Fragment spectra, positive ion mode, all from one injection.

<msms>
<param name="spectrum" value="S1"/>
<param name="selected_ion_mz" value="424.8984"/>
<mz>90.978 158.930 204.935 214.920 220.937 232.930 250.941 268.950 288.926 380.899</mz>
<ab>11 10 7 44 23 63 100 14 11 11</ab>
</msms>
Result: Reads as inorganic or metal-containing ion. tR 12.2 min.

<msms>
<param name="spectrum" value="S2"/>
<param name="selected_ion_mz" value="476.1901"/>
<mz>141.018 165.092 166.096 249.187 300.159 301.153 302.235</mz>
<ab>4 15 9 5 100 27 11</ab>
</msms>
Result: Tentative composition C22H31NNaO9+. Another ion of the same compound would help confirm this. tR 3.9 min.
Peaks:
- m/z 141.018 C6H5O4+
- m/z 165.092 C10H13O2+
- m/z 249.187 C16H25O2+
- m/z 300.159 C16H23NNaO3+
- m/z 301.153 C11H25O9+

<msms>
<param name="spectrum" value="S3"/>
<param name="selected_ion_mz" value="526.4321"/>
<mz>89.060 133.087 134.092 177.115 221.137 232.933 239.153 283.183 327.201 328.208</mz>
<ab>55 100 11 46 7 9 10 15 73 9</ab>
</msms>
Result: Tentative composition C27H60NO8+. This spectrum alone may not be enough to confirm it. tR 7.6 min.

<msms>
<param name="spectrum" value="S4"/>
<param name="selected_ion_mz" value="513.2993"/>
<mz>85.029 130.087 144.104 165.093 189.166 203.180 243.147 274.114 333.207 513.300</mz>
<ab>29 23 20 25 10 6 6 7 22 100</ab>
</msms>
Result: Fragments with one fitting formula: 144.104 C7H14NO2+, 85.029 C4H5O2+. No confident formula. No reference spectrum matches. tR 4.6 min.

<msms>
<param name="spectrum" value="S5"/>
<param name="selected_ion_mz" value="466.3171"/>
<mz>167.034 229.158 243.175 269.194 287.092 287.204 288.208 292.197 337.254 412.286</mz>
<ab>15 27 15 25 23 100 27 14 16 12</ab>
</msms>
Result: [M+H]+ of C26H43NO6; a weak lead is glycocholic acid, CC(CCC(=O)NCC(=O)O)C1CCC2C3C(O)CC4CC(O)CCC4(C)C3CC(O)C12C or something close to it. This scan alone may not settle the call. tR 4.2 min.
Candidates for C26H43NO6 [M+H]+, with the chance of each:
- glycocholic acid, CC(CCC(=O)NCC(=O)O)C1CCC2C3C(O)CC4CC(O)CCC4(C)C3CC(O)C12C 0.07
- CC(CCC(=O)NCC(=O)O)C1CCC2C3(O)CCC4CC(O)CCC4(C)C3CC(O)C12C 0.03
- not listed 0.90
Peaks:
- m/z 243.175 C17H23O+
- m/z 287.204 C19H27O2+
- m/z 337.254 C24H33O+
- m/z 412.286 C26H38NO3+ (3 H2O lost)

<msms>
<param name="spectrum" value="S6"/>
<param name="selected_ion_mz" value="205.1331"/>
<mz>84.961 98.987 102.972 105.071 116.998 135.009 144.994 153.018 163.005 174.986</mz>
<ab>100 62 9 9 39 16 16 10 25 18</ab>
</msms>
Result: Tentative composition C10H18N2NaO+. Another ion of the same compound would help confirm this. Much of the strong signal is not assigned to this ion. tR 3.6 min.

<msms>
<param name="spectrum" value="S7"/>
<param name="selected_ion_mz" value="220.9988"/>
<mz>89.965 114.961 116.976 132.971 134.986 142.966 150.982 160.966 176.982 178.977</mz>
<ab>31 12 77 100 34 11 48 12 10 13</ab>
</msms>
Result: Reads as inorganic or metal-containing ion. tR 12.5 min.

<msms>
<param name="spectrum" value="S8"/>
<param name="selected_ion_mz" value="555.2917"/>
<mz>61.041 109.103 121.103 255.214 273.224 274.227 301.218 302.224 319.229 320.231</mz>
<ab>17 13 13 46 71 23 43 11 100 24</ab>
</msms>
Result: Fragments with one fitting formula: 121.103 C9H13+, 109.103 C8H13+. No confident formula. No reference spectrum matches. tR 5.0 min.

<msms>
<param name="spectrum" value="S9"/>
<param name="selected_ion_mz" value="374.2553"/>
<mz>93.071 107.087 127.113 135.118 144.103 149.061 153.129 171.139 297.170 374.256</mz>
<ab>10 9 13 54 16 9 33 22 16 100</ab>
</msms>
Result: Ion C19H36NO6+, likely [M+H]+ of C19H35NO6; structure open. tR 3.7 min.
Candidates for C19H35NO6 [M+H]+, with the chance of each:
- CCCCCC(O)C1CCC(CC(=O)OC(CC(=O)[O-])C[N+](C)(C)C)O1 (in silico) 0.12
- not listed 0.88
Peaks:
- m/z 93.071 C7H9+
- m/z 107.087 C8H11+
- m/z 127.113 C8H15O+
- m/z 135.118 C10H15+
- m/z 144.103 C7H14NO2+
- m/z 149.061 C9H9O2+
- m/z 153.129 C10H17O+
- m/z 171.139 C10H19O2+
- m/z 374.256 C19H36NO6+ precursor

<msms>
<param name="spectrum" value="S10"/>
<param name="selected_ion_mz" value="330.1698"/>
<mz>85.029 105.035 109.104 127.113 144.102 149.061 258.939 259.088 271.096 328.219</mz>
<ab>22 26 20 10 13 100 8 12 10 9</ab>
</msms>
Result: A weak lead: CAR 10:4, C17H25NO4, [M+Na]+. Another ion of the same compound would help confirm this. tR 3.9 min.
Peaks:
- m/z 85.029 C4H5O2+
- m/z 105.035 C7H5O+
- m/z 127.113 C8H15O+
- m/z 144.102 C7H14NO2+
- m/z 149.061 C9H9O2+
- m/z 271.096 C14H16NaO4+ (C3H9N lost)

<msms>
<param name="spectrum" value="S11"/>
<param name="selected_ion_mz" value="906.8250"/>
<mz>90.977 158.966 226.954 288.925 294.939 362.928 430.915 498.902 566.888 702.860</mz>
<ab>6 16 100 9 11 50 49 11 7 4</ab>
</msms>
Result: Probably not a sample metabolite as such: salt cluster ion, C13H13O26Na14+. tR 12.2 min.

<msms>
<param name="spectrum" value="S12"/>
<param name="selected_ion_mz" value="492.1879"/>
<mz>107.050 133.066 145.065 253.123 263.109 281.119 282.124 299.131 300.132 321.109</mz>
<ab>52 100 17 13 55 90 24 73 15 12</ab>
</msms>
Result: [M+NH4]+ of C24H26O10; a weak lead is Enterolactone 3''-glucuronide, O=C1OCC(Cc2cccc(OC3OC(C(=O)O)C(O)C(O)C3O)c2)C1Cc1cccc(O)c1 or something close to it. tR 3.8 min.
Candidates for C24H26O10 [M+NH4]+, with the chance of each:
- Enterolactone 3''-glucuronide, O=C1OCC(Cc2cccc(OC3OC(C(=O)O)C(O)C(O)C3O)c2)C1Cc1cccc(O)c1 0.26
- Enterolactone 3'-glucuronide, O=C1OCC(Cc2cccc(O)c2)C1Cc1cccc(OC2OC(C(=O)O)C(O)C(O)C2O)c1 0.24
- not listed 0.50
Peaks:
- m/z 107.050 C7H7O+
- m/z 133.066 C9H9O+
- m/z 145.065 C10H9O+
- m/z 253.123 C17H17O2+
- m/z 263.109 C18H15O2+
- m/z 281.119 C18H17O3+
- m/z 299.131 C18H19O4+
- m/z 321.109 C12H19NO9+•

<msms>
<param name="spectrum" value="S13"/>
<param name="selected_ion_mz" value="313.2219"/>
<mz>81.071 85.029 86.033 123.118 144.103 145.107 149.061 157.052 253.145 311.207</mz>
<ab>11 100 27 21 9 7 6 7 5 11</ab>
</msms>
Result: Fragments with one fitting formula: 123.118 C9H15+, 85.029 C4H5O2+, 81.071 C6H9+. No confident formula. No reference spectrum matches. tR 3.9 min.

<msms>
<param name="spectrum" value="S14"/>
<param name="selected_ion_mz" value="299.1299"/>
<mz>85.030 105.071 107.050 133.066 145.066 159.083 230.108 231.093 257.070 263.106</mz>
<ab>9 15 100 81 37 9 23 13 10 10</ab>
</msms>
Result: [M+H]+ of C18H18O4; a weak lead is Enterolactone, O=C1OCC(Cc2cccc(O)c2)C1Cc1cccc(O)c1 or something close to it. This scan alone may not settle the call. tR 3.7 min.
Candidates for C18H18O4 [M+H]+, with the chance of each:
- Enterolactone, O=C1OCC(Cc2cccc(O)c2)C1Cc1cccc(O)c1 0.32
- 3,4-bis[(4-hydroxyphenyl)methyl]oxolan-2-one, O=C1OCC(Cc2ccc(O)cc2)C1Cc1ccc(O)cc1 0.08
- not listed 0.60
Peaks:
- m/z 85.030 C4H5O2+
- m/z 105.071 C8H9+
- m/z 107.050 C7H7O+
- m/z 133.066 C9H9O+
- m/z 145.066 C10H9O+

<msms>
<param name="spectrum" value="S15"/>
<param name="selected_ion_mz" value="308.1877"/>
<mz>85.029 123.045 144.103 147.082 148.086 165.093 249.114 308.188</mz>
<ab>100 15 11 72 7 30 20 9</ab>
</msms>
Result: Ion C17H26NO4+, likely [M+H]+ of C17H25NO4; structure open. tR 3.9 min.
Candidates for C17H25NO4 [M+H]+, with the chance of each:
- CC(C)c1ccc(C(=O)OC(CC(=O)[O-])C[N+](C)(C)C)cc1 (in silico) 0.13
- CCCc1ccc(C(=O)OC(CC(=O)[O-])C[N+](C)(C)C)cc1 (in silico) 0.04
- not listed 0.83
Peaks:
- m/z 85.029 C4H5O2+
- m/z 123.045 C7H7O2+
- m/z 144.103 C7H14NO2+
- m/z 147.082 C10H11O+
- m/z 165.093 C10H13O2+
- m/z 249.114 C14H17O4+ (C3H9N lost)
- m/z 308.188 C17H26NO4+ precursor

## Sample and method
Organism: Homo sapiens
MS platform: impact
Preparation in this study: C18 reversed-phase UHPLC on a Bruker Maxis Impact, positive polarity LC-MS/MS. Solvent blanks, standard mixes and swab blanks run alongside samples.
Method: C18 RP-UHPLC, positive mode, Bruker Maxis Impact
Clinical group: type 1 diabetes
Material: Urine
Project: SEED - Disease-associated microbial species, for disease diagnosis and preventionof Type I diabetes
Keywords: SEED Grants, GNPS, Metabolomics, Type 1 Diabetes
